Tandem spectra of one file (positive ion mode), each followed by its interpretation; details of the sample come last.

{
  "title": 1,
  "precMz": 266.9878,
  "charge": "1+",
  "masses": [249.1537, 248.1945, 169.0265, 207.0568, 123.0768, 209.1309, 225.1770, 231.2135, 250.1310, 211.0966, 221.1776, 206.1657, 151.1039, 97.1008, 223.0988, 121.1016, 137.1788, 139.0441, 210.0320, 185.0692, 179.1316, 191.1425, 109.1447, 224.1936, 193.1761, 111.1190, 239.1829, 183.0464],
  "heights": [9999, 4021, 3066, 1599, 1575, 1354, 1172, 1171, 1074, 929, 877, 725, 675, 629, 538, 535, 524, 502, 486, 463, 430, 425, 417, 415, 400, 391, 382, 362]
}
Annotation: Likely inorganic or metal-containing ion. A better scan would help confirm this. Retention 69.1 min.

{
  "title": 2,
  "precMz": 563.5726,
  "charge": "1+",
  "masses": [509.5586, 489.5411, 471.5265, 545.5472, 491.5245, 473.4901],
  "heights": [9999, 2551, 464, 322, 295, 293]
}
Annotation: Best ion formula, uncertain: C38H75O2+. A better scan would help confirm this. Some main peaks are unassigned, so the spectrum may be mixed. Retention 68.9 min.

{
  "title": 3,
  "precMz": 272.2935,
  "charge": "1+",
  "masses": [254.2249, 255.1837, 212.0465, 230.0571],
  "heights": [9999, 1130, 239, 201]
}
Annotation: Best ion formula, uncertain: C17H38NO+. A better scan would help confirm this. Some main peaks are unassigned, so the spectrum may be mixed. Retention 68.8 min.

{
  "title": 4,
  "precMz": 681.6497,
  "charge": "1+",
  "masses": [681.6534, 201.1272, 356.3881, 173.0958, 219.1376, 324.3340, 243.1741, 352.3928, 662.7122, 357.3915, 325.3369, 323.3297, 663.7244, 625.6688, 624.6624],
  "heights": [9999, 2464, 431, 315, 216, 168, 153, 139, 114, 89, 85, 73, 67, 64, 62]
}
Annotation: Best ion formula, uncertain: C42H85N2O4+. Another ion of the same compound would help confirm this. Retention 69.3 min.
Assigned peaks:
  173.0958 = C12H13O+
  201.1272 = C14H17O+
  219.1376 = C14H19O2+
  243.1741 = C17H23O+
  352.3928 = C24H50N+
  356.3881 = C23H50NO+
  681.6534 = C42H85N2O4+ precursor

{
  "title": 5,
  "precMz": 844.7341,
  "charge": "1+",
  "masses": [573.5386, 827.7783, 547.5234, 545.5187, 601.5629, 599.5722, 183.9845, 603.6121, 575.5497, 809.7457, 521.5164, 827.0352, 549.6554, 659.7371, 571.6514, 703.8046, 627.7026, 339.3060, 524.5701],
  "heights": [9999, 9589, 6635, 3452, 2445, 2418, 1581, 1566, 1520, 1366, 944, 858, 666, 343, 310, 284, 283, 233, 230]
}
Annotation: Best ion formula, uncertain: C53H98NO6+. A better scan would help confirm this. Some main peaks are unassigned, so the spectrum may be mixed. Retention 69.0 min.

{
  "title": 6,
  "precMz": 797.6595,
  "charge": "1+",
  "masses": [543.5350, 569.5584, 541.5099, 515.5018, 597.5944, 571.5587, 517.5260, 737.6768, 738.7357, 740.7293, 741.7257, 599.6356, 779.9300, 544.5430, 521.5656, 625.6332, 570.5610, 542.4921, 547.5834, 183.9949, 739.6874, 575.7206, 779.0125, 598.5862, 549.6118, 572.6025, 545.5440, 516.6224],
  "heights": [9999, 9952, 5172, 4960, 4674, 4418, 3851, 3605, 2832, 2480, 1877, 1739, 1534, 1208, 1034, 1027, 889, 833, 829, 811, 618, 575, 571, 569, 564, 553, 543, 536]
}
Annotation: The ion is C49H90NaO6+. A better scan would help confirm this. Retention 68.9 min.

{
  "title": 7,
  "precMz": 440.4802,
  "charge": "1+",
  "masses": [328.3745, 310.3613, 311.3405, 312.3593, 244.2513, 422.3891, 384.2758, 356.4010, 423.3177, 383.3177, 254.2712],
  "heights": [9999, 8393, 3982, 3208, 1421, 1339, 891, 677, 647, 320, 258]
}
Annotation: The ion is C29H62NO+. A better scan would help confirm this. Some main peaks are unassigned, so the spectrum may be mixed. Retention 68.8 min.

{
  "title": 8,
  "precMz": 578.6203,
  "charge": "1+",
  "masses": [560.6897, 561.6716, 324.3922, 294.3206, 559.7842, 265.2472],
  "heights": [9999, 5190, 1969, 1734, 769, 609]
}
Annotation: The ion is C39H80NO+. A better scan would help confirm this. Retention 68.5 min.

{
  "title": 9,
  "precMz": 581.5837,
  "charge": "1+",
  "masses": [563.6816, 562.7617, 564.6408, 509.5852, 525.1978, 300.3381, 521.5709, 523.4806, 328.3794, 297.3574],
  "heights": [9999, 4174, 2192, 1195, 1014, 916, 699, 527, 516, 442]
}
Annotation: Likely inorganic or metal-containing ion. Retention 69.0 min.

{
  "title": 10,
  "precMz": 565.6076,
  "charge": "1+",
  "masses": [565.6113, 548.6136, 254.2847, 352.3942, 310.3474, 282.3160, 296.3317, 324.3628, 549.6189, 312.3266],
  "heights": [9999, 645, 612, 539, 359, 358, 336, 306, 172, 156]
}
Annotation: The ion is C38H78NO+. The selected precursor is its M+1 isotope peak. Retention 69.1 min.

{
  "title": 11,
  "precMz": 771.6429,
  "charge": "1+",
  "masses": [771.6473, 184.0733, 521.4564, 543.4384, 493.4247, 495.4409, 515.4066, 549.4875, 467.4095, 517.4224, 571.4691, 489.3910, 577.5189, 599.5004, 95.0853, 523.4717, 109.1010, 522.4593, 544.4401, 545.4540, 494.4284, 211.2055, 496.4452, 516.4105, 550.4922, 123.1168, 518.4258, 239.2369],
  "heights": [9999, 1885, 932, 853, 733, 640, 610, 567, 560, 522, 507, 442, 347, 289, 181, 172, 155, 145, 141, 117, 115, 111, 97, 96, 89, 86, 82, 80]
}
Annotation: Small ions: 109.1010 C8H13+, 95.0853 C7H11+. Retention 68.7 min.

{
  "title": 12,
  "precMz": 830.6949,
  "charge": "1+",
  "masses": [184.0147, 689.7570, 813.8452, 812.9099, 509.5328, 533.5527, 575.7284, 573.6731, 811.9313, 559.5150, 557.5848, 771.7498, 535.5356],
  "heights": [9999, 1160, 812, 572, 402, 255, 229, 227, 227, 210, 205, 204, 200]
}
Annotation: A weak lead: PC O-40:1, C48H96NO7P, [M+H]+. Retention 68.9 min.
Assigned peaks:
  184.0147 = C7H7NO3P+

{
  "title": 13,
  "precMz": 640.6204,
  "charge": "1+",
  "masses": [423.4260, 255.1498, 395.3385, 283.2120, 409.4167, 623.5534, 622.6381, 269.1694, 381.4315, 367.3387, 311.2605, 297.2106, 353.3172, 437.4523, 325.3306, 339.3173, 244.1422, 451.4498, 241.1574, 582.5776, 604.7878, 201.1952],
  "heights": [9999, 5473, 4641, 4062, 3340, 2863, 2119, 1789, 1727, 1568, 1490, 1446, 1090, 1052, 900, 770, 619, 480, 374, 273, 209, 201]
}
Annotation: Best ion formula, uncertain: C40H82NO4+. Retention 69.1 min.

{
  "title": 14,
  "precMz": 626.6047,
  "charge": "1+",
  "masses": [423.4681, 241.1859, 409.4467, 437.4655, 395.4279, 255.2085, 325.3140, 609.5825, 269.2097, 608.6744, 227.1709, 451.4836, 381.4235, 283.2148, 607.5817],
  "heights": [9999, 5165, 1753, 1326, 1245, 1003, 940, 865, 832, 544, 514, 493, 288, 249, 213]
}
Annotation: Best ion formula, uncertain: C39H80NO4+. A better scan would help confirm this. Retention 68.6 min.

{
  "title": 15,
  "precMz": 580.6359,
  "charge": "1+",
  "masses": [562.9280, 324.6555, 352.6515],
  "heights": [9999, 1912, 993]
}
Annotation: Best ion formula, uncertain: C39H82NO+. Retention 69.3 min.

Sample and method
Organism: Homo sapiens
Mass spectrometer: LTQ Orbitrap Velos
Time: 18 hours
Material: Calu-3 2B4 cells
Method: lipidomics, positive mode
Treatment: MERS-CoV delta16 mutant infection
Project: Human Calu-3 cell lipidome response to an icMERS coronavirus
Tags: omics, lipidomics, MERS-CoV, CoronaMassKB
